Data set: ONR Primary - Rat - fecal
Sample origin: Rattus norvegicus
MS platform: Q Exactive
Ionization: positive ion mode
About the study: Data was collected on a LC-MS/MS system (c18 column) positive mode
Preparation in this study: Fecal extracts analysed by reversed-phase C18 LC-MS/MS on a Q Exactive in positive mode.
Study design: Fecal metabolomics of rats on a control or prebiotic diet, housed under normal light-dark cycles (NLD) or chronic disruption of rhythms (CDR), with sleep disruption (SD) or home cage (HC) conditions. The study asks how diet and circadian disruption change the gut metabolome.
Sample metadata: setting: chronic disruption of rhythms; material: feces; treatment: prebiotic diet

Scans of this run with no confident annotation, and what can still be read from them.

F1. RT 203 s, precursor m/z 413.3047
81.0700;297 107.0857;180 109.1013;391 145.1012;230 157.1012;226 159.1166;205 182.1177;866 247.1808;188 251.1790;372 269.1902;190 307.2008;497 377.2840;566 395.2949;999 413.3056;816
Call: Ion C27H41O3+, likely [M+H-2H2O]+ of C27H44O5; structure open. Class: Steroids and steroid derivatives.
Fragment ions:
  413.3056 = precursor
  395.2949 = C27H39O2+ (loss of H2O)
  377.2840 = C27H37O+ (loss of 2 H2O)
  269.1902 = C19H25O+
  251.1790 = C19H23+
  159.1166 = C12H15+
  157.1012 = C12H13+
  145.1012 = C11H13+
  109.1013 = C8H13+
  107.0857 = C8H11+
  81.0700 = C6H9+

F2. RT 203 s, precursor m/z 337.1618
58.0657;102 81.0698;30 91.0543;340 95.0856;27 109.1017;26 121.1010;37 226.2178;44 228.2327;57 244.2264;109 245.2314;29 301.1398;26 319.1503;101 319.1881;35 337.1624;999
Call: Small ions: 121.1010 C9H13+, 109.1017 C8H13+, 95.0856 C7H11+, 91.0543 C7H7+, 81.0698 C6H9+, 58.0657 C3H8N+. Commonly read as 91.0543 (benzyl or tropylium), though other structures fit.

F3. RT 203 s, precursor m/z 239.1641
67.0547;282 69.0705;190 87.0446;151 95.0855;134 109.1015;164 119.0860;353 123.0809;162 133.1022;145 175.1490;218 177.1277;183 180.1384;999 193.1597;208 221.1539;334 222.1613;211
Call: The ion is C14H23O3+.
Fragment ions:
  222.1613 = C14H22O2+•
  221.1539 = C14H21O2+ (loss of H2O)
  193.1597 = C13H21O+ (loss of CH2O2)
  177.1277 = C12H17O+ (loss of C2H6O2)
  175.1490 = C13H19+ (loss of CH2O2 + H2O)
  133.1022 = C10H13+
  123.0809 = C8H11O+
  119.0860 = C9H11+
  109.1015 = C8H13+
  95.0855 = C7H11+
  87.0446 = C4H7O2+
  69.0705 = C5H9+
  67.0547 = C5H7+

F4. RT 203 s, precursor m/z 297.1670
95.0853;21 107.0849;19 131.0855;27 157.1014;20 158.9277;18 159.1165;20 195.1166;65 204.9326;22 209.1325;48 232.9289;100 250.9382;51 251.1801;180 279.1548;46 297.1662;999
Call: Small ions: 159.1165 C12H15+, 157.1014 C12H13+, 131.0855 C10H11+, 107.0849 C8H11+, 95.0853 C7H11+.

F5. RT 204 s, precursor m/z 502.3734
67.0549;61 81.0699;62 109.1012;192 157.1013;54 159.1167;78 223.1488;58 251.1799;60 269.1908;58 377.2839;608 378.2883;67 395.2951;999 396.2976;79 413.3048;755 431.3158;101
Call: Ion C27H52NO7+, likely [M+NH4]+ of C27H48O7; structure open. Much of the strong signal is not assigned to this ion.

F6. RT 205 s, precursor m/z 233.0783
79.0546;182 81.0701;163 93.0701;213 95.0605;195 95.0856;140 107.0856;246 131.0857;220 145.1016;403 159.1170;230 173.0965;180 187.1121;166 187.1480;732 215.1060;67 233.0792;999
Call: Ion C11H14NaO4+, likely [M+Na]+ of C11H14O4; structure open.
Fragment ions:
  233.0792 = precursor
  131.0857 = C10H11+
  107.0856 = C8H11+
  95.0856 = C7H11+
  93.0701 = C7H9+
  81.0701 = C6H9+
  79.0546 = C6H7+
Chance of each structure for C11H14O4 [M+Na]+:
  13% COc1ccc(CCC(=O)O)cc1OC
  87% other

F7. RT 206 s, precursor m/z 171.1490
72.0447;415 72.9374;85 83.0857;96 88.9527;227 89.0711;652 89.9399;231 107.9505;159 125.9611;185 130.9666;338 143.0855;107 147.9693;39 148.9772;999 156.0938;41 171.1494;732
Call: Ion formula probably C9H19N2O+.

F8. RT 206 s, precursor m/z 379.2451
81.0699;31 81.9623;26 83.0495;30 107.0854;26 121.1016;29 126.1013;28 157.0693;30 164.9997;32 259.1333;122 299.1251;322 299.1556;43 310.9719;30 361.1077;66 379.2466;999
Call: Small ions: 121.1016 C9H13+, 107.0854 C8H11+, 83.0495 C5H7O+, 81.0699 C6H9+.
